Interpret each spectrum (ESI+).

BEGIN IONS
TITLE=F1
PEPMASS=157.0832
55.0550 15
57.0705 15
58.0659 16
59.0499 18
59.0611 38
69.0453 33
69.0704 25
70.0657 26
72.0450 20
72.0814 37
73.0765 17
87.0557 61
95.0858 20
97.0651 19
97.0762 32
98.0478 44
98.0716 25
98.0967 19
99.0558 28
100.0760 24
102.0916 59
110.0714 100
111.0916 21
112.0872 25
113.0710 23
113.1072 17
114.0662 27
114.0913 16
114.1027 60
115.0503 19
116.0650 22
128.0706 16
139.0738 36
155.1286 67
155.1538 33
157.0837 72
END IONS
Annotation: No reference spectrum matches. Formula: undetermined. Fragments with one fitting formula: 128.0706 C6H10NO2+, 115.0503 C4H7N2O2+, 114.0662 C4H8N3O+, 113.0710 C5H9N2O+, 112.0872 C5H10N3+, 111.0916 C6H11N2+, 110.0714 C5H8N3+, 100.0760 C5H10NO+, 99.0558 C4H7N2O+, 98.0716 C4H8N3+, 97.0762 C5H9N2+, 87.0557 C3H7N2O+, 57.0705 C4H9+. It comes off at 1068 s.

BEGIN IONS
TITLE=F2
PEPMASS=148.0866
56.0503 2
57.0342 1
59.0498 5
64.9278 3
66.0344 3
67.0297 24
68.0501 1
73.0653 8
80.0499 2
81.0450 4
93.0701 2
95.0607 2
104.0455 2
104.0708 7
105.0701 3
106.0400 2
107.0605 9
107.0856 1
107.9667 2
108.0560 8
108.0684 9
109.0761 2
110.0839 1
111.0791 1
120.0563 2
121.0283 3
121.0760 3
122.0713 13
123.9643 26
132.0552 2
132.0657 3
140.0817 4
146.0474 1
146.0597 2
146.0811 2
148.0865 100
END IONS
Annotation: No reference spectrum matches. Formula: undetermined. Fragments with one fitting formula: 122.0713 C6H8N3+, 121.0760 C7H9N2+, 120.0563 C6H6N3+, 109.0761 C6H9N2+, 108.0560 C5H6N3+, 107.0605 C6H7N2+, 106.0400 C5H4N3+, 105.0701 C8H9+, 95.0607 C5H7N2+, 93.0701 C7H9+, 81.0450 C4H5N2+, 80.0499 C5H6N+, 73.0653 C4H9O+, 68.0501 C4H6N+, 67.0297 C3H3N2+, 66.0344 C4H4N+. It comes off at 1069 s.

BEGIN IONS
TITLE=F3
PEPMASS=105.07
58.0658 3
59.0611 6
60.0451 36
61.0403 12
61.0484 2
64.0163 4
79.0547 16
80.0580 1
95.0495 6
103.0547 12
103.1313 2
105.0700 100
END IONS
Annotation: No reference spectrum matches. Formula: undetermined. Fragments with one fitting formula: 103.0547 C8H7+, 79.0547 C6H7+. It comes off at 1070 s.

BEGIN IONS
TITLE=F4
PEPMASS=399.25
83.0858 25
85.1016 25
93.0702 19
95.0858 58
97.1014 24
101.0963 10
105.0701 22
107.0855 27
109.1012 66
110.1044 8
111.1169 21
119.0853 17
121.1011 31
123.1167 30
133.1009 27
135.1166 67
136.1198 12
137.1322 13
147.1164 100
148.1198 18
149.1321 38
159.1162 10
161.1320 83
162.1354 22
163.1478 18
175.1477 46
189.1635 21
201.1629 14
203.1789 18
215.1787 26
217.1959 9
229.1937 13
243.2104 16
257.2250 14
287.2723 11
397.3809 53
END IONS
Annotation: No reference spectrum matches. Formula: undetermined. Fragments with one fitting formula: 123.1167 C9H15+, 121.1011 C9H13+, 111.1169 C8H15+, 109.1012 C8H13+, 107.0855 C8H11+, 105.0701 C8H9+, 101.0963 C6H13O+, 97.1014 C7H13+, 95.0858 C7H11+, 93.0702 C7H9+, 85.1016 C6H13+, 83.0858 C6H11+. It comes off at 1074 s.

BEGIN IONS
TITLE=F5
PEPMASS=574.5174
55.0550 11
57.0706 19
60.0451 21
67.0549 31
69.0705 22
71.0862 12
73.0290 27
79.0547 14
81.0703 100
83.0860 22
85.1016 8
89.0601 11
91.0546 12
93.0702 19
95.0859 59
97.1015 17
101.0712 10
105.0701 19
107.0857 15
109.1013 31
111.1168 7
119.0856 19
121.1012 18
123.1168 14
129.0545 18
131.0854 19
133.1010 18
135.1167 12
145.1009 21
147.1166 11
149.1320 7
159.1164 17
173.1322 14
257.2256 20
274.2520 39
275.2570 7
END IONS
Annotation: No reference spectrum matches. Formula: undetermined. Fragments with one fitting formula: 135.1167 C10H15+, 131.0854 C10H11+, 129.0545 C6H9O3+, 123.1168 C9H15+, 121.1012 C9H13+, 119.0856 C9H11+, 111.1168 C8H15+, 109.1013 C8H13+, 107.0857 C8H11+, 105.0701 C8H9+, 101.0712 C4H9N2O+, 97.1015 C7H13+, 95.0859 C7H11+, 93.0702 C7H9+, 91.0546 C7H7+, 89.0601 C4H9O2+, 85.1016 C6H13+, 83.0860 C6H11+, 81.0703 C6H9+, 79.0547 C6H7+, 73.0290 C3H5O2+, 71.0862 C5H11+, 69.0705 C5H9+, 67.0549 C5H7+, 60.0451 C2H6NO+. It comes off at 1075 s.

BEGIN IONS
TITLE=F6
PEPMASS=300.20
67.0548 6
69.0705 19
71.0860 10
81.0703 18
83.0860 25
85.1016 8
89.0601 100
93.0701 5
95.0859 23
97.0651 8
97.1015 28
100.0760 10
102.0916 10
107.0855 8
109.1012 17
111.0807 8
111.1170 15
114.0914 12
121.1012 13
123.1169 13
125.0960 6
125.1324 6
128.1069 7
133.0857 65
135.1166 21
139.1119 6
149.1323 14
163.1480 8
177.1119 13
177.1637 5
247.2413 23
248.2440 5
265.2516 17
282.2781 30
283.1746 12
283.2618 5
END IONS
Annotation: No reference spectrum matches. Formula: undetermined. Fragments with one fitting formula: 139.1119 C9H15O+, 128.1069 C7H14NO+, 125.1324 C9H17+, 125.0960 C8H13O+, 123.1169 C9H15+, 121.1012 C9H13+, 114.0914 C6H12NO+, 111.1170 C8H15+, 111.0807 C7H11O+, 109.1012 C8H13+, 107.0855 C8H11+, 102.0916 C5H12NO+, 100.0760 C5H10NO+, 97.1015 C7H13+, 97.0651 C6H9O+, 95.0859 C7H11+, 93.0701 C7H9+, 89.0601 C4H9O2+, 85.1016 C6H13+, 83.0860 C6H11+, 81.0703 C6H9+, 71.0860 C5H11+, 69.0705 C5H9+, 67.0548 C5H7+. It comes off at 1075 s.

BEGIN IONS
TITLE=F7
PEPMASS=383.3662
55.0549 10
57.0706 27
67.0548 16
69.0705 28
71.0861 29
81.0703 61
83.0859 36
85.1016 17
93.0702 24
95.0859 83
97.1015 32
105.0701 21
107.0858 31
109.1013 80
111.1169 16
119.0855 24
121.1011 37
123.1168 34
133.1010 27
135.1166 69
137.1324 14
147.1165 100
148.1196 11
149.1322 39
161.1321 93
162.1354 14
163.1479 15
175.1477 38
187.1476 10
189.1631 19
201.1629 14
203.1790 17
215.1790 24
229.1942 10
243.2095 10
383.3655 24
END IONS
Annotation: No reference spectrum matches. Formula: undetermined. Fragments with one fitting formula: 137.1324 C10H17+, 123.1168 C9H15+, 121.1011 C9H13+, 119.0855 C9H11+, 111.1169 C8H15+, 109.1013 C8H13+, 107.0858 C8H11+, 105.0701 C8H9+, 97.1015 C7H13+, 95.0859 C7H11+, 93.0702 C7H9+, 85.1016 C6H13+, 83.0859 C6H11+, 81.0703 C6H9+, 71.0861 C5H11+, 69.0705 C5H9+, 67.0548 C5H7+. It comes off at 1076 s.

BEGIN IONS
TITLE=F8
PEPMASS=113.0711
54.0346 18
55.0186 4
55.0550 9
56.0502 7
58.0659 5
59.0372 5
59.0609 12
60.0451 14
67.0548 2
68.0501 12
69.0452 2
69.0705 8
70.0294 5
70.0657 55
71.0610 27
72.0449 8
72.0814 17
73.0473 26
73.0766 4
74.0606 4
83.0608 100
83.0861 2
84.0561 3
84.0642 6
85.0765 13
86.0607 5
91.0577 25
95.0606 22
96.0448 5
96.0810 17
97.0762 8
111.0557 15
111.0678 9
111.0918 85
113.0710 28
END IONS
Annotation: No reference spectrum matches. Formula: undetermined. Fragments with one fitting formula: 111.0557 C5H7N2O+, 97.0762 C5H9N2+, 95.0606 C5H7N2+, 86.0607 C4H8NO+, 85.0765 C4H9N2+, 83.0608 C4H7N2+, 72.0449 C3H6NO+, 71.0610 C3H7N2+, 70.0657 C4H8N+, 70.0294 C3H4NO+, 69.0705 C5H9+, 68.0501 C4H6N+, 60.0451 C2H6NO+, 59.0609 C2H7N2+. It comes off at 1077 s.

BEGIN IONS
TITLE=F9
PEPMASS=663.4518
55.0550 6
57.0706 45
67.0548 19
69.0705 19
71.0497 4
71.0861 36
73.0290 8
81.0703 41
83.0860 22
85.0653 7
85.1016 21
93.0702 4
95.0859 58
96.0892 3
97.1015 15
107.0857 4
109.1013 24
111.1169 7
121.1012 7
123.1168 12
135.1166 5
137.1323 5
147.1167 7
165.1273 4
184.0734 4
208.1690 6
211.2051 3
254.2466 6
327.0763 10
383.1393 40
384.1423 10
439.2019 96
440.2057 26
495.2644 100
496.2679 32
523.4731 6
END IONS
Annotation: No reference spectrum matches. Formula: undetermined. Fragments with one fitting formula: 137.1323 C10H17+, 123.1168 C9H15+, 121.1012 C9H13+, 111.1169 C8H15+, 109.1013 C8H13+, 97.1015 C7H13+, 95.0859 C7H11+, 85.1016 C6H13+, 85.0653 C5H9O+, 83.0860 C6H11+, 81.0703 C6H9+, 73.0290 C3H5O2+, 71.0861 C5H11+, 69.0705 C5H9+, 67.0548 C5H7+. It comes off at 1078 s.

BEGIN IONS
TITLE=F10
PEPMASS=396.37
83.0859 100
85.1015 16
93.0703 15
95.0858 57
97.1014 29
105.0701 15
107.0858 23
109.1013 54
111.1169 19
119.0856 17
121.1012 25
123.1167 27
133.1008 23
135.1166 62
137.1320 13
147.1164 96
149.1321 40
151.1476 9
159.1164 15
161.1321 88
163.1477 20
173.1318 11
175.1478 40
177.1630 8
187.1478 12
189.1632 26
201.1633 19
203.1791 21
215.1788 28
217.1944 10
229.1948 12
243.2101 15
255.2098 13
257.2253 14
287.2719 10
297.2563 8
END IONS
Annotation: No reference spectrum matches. Formula: undetermined. Fragments with one fitting formula: 123.1167 C9H15+, 121.1012 C9H13+, 119.0856 C9H11+, 111.1169 C8H15+, 109.1013 C8H13+, 107.0858 C8H11+, 105.0701 C8H9+, 97.1014 C7H13+, 95.0858 C7H11+, 93.0703 C7H9+, 85.1015 C6H13+, 83.0859 C6H11+. It comes off at 1083 s.

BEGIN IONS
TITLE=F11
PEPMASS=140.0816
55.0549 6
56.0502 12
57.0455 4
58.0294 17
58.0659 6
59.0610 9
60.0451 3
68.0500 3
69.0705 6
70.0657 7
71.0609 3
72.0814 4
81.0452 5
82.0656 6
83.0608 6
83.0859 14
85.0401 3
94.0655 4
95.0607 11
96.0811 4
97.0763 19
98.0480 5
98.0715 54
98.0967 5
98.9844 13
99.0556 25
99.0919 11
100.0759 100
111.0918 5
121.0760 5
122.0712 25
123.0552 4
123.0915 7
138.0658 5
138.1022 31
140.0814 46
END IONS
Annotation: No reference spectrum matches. Formula: undetermined. Fragments with one fitting formula: 122.0712 C6H8N3+, 99.0556 C4H7N2O+, 98.0715 C4H8N3+, 97.0763 C5H9N2+, 95.0607 C5H7N2+, 83.0859 C6H11+, 83.0608 C4H7N2+, 82.0656 C5H8N+, 70.0657 C4H8N+, 69.0705 C5H9+, 59.0610 C2H7N2+, 58.0294 C2H4NO+. It comes off at 1084 s.

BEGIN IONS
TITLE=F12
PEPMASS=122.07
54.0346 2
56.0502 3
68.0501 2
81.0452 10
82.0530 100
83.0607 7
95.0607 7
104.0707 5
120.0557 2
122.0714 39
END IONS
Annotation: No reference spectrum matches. Formula: undetermined. Fragments with one fitting formula: 95.0607 C5H7N2+, 83.0607 C4H7N2+, 81.0452 C4H5N2+. It comes off at 1085 s.

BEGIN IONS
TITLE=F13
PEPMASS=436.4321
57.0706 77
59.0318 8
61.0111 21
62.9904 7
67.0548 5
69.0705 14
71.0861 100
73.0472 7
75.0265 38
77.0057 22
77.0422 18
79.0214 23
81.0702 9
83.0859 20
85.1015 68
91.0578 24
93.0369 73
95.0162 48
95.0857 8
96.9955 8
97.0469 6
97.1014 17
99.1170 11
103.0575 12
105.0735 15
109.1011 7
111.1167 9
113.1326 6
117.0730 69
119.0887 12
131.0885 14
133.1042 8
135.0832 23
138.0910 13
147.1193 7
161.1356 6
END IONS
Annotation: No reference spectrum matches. Formula: undetermined. Fragments with one fitting formula: 113.1326 C8H17+, 111.1167 C8H15+, 109.1011 C8H13+, 99.1170 C7H15+, 97.1014 C7H13+, 95.0857 C7H11+, 85.1015 C6H13+, 83.0859 C6H11+, 81.0702 C6H9+, 71.0861 C5H11+, 69.0705 C5H9+, 57.0706 C4H9+. It comes off at 1088 s.

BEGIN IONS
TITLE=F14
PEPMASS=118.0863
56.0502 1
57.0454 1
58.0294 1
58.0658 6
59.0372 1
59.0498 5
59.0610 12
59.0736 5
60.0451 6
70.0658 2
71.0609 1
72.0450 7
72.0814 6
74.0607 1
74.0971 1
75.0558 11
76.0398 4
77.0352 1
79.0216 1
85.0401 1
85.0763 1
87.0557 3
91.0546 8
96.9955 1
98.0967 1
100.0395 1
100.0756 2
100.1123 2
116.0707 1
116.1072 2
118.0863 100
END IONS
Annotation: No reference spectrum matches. Formula: undetermined. Fragments with one fitting formula: 116.0707 C5H10NO2+, 100.0756 C5H10NO+, 87.0557 C3H7N2O+, 76.0398 C2H6NO2+, 75.0558 C2H7N2O+, 74.0971 C4H12N+, 74.0607 C3H8NO+, 72.0814 C4H10N+, 72.0450 C3H6NO+, 71.0609 C3H7N2+, 70.0658 C4H8N+, 60.0451 C2H6NO+, 59.0610 C2H7N2+, 58.0658 C3H8N+, 58.0294 C2H4NO+. It comes off at 1092 s.

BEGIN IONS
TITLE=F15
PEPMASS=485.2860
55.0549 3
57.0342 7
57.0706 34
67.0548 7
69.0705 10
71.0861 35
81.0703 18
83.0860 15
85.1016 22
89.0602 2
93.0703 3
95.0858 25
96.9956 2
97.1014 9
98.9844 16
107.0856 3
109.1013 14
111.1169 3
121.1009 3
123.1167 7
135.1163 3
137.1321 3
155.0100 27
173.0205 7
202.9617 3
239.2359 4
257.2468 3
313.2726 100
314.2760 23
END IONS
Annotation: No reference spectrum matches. Formula: undetermined. Fragments with one fitting formula: 123.1167 C9H15+, 109.1013 C8H13+, 97.1014 C7H13+, 95.0858 C7H11+, 85.1016 C6H13+, 83.0860 C6H11+, 81.0703 C6H9+, 71.0861 C5H11+, 69.0705 C5H9+, 67.0548 C5H7+. It comes off at 1092 s.

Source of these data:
Species: Nostoc punctiforme
Mass spectrometer: Q Exactive
Preparation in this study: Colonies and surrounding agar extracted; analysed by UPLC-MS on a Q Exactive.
Extract: colony and surrounding agar
Genotype: pks2 knockout
Medium: BG11 agar (with nitrogen)
Strain: ATCC 29133 (PCC 73102)
Project: Nostoc punctiforme ATCC 29133
Accession: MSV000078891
